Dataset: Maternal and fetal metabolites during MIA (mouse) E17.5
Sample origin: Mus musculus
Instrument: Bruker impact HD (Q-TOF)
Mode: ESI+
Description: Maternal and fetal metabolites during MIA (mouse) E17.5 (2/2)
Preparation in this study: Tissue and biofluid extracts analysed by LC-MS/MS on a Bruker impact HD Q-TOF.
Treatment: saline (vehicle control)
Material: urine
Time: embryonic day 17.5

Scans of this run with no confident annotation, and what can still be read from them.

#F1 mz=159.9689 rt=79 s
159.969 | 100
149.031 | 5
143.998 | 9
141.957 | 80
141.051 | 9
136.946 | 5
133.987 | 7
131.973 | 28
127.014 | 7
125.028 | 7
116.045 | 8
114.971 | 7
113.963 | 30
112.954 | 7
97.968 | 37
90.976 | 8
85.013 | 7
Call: Reads as inorganic or metal-containing ion.

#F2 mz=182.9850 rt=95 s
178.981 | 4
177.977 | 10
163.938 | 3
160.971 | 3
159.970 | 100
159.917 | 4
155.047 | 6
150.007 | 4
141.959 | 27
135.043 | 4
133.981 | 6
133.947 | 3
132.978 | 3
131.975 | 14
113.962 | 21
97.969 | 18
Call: Reads as inorganic or metal-containing ion.

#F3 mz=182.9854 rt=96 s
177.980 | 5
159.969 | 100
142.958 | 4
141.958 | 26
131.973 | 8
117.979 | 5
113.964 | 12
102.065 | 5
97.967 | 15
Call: Reads as inorganic or metal-containing ion.

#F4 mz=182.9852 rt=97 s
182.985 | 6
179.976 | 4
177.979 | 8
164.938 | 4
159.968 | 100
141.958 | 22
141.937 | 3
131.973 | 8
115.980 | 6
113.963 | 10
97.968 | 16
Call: Reads as inorganic or metal-containing ion.

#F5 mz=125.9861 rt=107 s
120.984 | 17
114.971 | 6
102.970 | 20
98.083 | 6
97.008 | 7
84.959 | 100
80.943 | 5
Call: Likely calcium adduct ion: CaC3H4NO2+.

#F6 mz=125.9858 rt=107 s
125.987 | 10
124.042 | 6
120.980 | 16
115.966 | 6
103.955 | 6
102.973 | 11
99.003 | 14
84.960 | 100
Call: Reads as inorganic or metal-containing ion.

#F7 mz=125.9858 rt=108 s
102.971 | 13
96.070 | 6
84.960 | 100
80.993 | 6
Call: Likely magnesium adduct ion: MgC3H4NOS+.

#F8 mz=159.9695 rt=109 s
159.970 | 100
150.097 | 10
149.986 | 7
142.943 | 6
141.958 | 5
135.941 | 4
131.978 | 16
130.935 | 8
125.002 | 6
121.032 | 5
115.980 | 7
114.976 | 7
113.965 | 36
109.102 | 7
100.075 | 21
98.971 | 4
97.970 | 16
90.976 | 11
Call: Tentative composition C4H2NO4S+.

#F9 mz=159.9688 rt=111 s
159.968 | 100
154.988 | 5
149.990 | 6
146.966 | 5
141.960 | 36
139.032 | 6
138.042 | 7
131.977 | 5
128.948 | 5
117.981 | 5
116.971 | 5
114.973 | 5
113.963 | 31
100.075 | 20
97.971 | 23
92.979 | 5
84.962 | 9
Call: Reads as inorganic or metal-containing ion.

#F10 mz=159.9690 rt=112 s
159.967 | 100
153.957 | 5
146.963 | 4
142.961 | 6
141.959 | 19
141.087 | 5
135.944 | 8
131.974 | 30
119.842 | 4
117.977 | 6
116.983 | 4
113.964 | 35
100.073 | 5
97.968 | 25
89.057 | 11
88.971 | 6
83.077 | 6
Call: Reads as inorganic or metal-containing ion.

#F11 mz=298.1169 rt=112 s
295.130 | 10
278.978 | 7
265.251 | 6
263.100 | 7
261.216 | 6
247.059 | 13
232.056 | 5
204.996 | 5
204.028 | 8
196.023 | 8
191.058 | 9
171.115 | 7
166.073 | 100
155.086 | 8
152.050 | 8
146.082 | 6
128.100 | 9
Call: Losses from the precursor: C5H8O4 to 166.073.

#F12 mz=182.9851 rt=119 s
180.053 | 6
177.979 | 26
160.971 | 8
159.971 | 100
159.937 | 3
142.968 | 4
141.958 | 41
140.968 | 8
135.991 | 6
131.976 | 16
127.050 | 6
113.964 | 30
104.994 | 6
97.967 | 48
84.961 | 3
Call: Reads as inorganic or metal-containing ion.

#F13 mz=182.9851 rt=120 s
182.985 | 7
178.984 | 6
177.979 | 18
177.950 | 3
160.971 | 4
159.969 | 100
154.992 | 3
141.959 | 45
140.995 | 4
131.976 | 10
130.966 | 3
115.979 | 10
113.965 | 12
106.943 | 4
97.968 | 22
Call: Reads as inorganic or metal-containing ion.

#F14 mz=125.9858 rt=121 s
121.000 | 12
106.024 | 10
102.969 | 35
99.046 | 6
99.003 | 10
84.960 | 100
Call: Likely calcium adduct ion: CaC3H4NO2+.

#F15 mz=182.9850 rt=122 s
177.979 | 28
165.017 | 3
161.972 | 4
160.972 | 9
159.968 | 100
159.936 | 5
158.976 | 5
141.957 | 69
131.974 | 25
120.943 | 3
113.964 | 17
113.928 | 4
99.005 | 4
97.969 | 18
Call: Reads as inorganic or metal-containing ion.

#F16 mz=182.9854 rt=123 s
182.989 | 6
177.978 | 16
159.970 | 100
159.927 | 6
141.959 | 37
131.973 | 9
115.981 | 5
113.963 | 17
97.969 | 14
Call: Reads as inorganic or metal-containing ion.
